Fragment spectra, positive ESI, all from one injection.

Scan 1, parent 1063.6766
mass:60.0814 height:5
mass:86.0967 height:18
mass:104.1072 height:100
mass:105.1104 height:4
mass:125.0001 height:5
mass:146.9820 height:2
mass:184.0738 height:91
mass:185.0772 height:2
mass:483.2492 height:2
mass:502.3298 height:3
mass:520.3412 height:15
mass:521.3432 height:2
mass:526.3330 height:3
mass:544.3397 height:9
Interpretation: Small ions: 104.1072 C5H14NO+, 86.0967 C5H12N+, 60.0814 C3H10N+. Commonly read as 104.1072 (choline), though other structures fit. Formula: undetermined. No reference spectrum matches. Eluted at 362 s.

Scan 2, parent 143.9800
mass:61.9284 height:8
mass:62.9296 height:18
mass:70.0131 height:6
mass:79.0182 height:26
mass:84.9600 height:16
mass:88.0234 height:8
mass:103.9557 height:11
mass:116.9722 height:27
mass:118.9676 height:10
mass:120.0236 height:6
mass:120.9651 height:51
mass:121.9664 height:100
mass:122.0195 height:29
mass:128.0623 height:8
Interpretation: Likely inorganic or metal-containing ion. Confidence 0.80. Eluted at 362 s.

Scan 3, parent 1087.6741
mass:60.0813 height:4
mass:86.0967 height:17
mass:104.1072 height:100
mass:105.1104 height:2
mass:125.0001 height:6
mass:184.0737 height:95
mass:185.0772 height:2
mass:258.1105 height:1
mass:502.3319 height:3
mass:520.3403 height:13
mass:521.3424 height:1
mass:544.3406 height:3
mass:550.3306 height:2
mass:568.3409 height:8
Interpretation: Tentative composition C56H101N2O14P2+. Confidence 0.59. Eluted at 362 s.
Fragment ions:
m/z 184.0737 C5H15NO4P+
m/z 125.0001 C2H6O4P+
m/z 104.1072 C5H14NO+
m/z 86.0967 C5H12N+
m/z 60.0813 C3H10N+

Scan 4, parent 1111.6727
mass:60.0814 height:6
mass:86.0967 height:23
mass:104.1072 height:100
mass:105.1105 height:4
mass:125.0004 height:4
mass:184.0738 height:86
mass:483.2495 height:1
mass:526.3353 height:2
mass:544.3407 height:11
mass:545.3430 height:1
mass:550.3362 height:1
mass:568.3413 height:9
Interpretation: Small ions: 104.1072 C5H14NO+, 86.0967 C5H12N+, 60.0814 C3H10N+. Commonly read as 104.1072 (choline), though other structures fit. Formula: undetermined. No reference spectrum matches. Eluted at 362 s.

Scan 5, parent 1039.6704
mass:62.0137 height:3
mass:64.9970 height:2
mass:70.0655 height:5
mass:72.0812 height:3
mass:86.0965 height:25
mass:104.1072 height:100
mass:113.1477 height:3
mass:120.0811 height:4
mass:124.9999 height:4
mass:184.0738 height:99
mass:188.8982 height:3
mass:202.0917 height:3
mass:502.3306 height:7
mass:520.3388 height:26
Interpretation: Tentative composition C52H101N2O14P2+. Class: Glycerophospholipids. Confidence 0.84. Eluted at 363 s.
Fragment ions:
m/z 184.0738 C5H15NO4P+
m/z 104.1072 C5H14NO+
m/z 86.0965 C5H12N+
m/z 70.0655 C4H8N+

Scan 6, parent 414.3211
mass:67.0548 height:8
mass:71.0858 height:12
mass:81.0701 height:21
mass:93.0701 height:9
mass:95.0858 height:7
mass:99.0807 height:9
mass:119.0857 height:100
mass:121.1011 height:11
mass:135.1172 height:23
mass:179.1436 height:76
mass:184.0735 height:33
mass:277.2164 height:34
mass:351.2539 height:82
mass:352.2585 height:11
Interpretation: Formula candidates: C23H44NO5+ (score 0.72, explains 81%). If right, neutral C23H43NO5, [M+H]+. If C23H44NO5+: assigned ions: 351.2539 C21H35O4+, 179.1436 C12H19O+, 135.1172 C10H15+, 121.1011 C9H13+, 119.0857 C9H11+, 99.0807 C6H11O+, 95.0858 C7H11+, 93.0701 C7H9+, 81.0701 C6H9+, 71.0858 C5H11+, 67.0548 C5H7+. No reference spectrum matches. Eluted at 363 s.

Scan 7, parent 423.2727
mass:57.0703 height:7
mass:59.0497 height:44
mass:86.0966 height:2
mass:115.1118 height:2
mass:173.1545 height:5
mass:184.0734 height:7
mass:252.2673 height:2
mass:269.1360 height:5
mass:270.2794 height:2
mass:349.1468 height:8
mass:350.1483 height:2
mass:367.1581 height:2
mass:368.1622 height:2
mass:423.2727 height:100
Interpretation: Small ions: 173.1545 C10H21O2+, 115.1118 C7H15O+, 59.0497 C3H7O+, 57.0703 C4H9+. Formula: undetermined. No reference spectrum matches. Eluted at 363 s.

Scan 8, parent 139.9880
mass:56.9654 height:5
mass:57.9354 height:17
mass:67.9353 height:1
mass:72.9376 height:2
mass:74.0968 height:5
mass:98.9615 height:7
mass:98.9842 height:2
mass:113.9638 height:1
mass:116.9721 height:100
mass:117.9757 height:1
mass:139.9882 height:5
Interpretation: Likely inorganic or metal-containing ion. A better scan would help confirm this. Confidence 0.78. Eluted at 363 s.

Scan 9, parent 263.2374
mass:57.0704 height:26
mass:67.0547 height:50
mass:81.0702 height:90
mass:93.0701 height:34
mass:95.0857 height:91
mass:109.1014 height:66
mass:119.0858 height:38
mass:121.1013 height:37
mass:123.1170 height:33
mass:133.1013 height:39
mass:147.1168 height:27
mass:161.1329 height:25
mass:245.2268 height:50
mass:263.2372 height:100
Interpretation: Ion formula C18H31O+; adduct and structure open. Class: Fatty Acyls. Confidence 1.00. Eluted at 364 s.
Fragment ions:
m/z 263.2372 C18H31O+ precursor
m/z 245.2268 C18H29+ (H2O lost)
m/z 161.1329 C12H17+ (C6H14O lost)
m/z 147.1168 C11H15+ (C7H16O lost)
m/z 133.1013 C10H13+ (C8H18O lost)
m/z 123.1170 C9H15+ (C9H16O lost)
m/z 121.1013 C9H13+ (C9H18O lost)
m/z 119.0858 C9H11+ (C9H20O lost)
m/z 109.1014 C8H13+ (C10H18O lost)
m/z 95.0857 C7H11+ (C11H20O lost)
m/z 93.0701 C7H9+ (C11H22O lost)
m/z 81.0702 C6H9+ (C12H22O lost)
m/z 67.0547 C5H7+ (C13H24O lost)
m/z 57.0704 C4H9+

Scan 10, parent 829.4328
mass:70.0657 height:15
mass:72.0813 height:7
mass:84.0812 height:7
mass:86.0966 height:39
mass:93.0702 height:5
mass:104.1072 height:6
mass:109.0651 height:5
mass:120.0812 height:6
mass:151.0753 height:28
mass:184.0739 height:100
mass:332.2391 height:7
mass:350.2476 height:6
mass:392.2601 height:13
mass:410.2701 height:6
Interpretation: Small ions: 120.0812 C8H10N+, 109.0651 C7H9O+, 104.1072 C5H14NO+, 93.0702 C7H9+, 86.0966 C5H12N+, 84.0812 C5H10N+, 72.0813 C4H10N+, 70.0657 C4H8N+. Formula: undetermined. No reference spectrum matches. Eluted at 364 s.

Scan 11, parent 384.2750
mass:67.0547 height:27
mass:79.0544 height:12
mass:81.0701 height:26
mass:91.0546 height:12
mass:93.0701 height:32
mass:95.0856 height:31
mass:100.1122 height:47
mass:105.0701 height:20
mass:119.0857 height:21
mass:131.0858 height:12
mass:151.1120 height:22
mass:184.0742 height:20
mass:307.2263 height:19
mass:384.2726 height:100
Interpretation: Formula candidates: C21H38NO5+ (score 0.83, explains 91%). If C21H38NO5+: main product ions: 307.2263 C19H31O3+, 151.1120 C10H15O+, 131.0858 C10H11+, 119.0857 C9H11+, 105.0701 C8H9+, 100.1122 C6H14N+, 95.0856 C7H11+, 93.0701 C7H9+, 91.0546 C7H7+, 81.0701 C6H9+, 79.0544 C6H7+, 67.0547 C5H7+. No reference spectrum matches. Eluted at 364 s.

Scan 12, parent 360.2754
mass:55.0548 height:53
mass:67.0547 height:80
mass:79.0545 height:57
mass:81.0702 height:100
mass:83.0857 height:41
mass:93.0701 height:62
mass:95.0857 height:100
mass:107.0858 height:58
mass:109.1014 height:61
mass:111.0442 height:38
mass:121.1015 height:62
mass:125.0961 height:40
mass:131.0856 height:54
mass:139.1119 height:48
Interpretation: Ion C19H38NO5+, likely [M+NH4]+ of C19H34O5; structure open. Confidence 0.80. Eluted at 365 s.
Fragment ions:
m/z 139.1119 C9H15O+
m/z 131.0856 C10H11+
m/z 125.0961 C8H13O+
m/z 121.1015 C9H13+
m/z 111.0442 C6H7O2+
m/z 109.1014 C8H13+
m/z 107.0858 C8H11+
m/z 95.0857 C7H11+
m/z 93.0701 C7H9+
m/z 83.0857 C6H11+
m/z 81.0702 C6H9+
m/z 79.0545 C6H7+
m/z 67.0547 C5H7+
m/z 55.0548 C4H7+

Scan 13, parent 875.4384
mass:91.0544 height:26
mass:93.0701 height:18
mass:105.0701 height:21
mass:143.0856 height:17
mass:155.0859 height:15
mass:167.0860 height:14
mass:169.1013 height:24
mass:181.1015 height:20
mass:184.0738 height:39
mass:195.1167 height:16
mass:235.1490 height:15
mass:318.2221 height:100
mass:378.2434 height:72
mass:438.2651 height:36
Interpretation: Small ions: 169.1013 C13H13+, 155.0859 C12H11+, 143.0856 C11H11+, 105.0701 C8H9+, 93.0701 C7H9+, 91.0544 C7H7+. Commonly read as 91.0544 (benzyl or tropylium), though other structures fit. Formula: undetermined. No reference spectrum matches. Eluted at 365 s.

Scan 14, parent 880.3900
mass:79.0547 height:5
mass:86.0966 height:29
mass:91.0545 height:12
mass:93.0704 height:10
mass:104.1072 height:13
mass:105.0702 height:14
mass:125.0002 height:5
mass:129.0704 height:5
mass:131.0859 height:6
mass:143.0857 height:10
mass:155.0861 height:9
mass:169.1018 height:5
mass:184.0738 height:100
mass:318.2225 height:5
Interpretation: Small ions: 155.0861 C12H11+, 143.0857 C11H11+, 131.0859 C10H11+, 105.0702 C8H9+, 104.1072 C5H14NO+, 93.0704 C7H9+, 91.0545 C7H7+, 86.0966 C5H12N+, 79.0547 C6H7+. Formula: undetermined. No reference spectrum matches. Eluted at 366 s.

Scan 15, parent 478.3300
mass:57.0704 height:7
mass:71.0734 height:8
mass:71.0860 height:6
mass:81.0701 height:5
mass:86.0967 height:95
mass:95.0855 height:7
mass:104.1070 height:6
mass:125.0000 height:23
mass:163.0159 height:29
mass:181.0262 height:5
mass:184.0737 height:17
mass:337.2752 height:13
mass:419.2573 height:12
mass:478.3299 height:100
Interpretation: Likely the lipid LPC 16:0 (C24H50NO7P, [M+H-H2O]+). Confidence 0.81. Eluted at 366 s.
Fragment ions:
m/z 478.3299 C24H49NO6P+ precursor
m/z 419.2573 C21H40O6P+ (C3H9N lost)
m/z 337.2752 C21H37O3+ (C3H12NO3P lost)
m/z 184.0737 C5H15NO4P+
m/z 181.0262 C5H10O5P+
m/z 163.0159 C5H8O4P+
m/z 125.0000 C2H6O4P+
m/z 104.1070 C5H14NO+
m/z 95.0855 C7H11+
m/z 86.0967 C5H12N+
m/z 81.0701 C6H9+
m/z 71.0860 C5H11+
m/z 57.0704 C4H9+

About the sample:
Organism: Mus musculus
Acquired on: Q Exactive
Preparation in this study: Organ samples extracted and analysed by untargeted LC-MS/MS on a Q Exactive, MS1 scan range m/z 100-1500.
Material: heart
Sex: female
Dataset: ABX 3D Mouse Plates 22-28
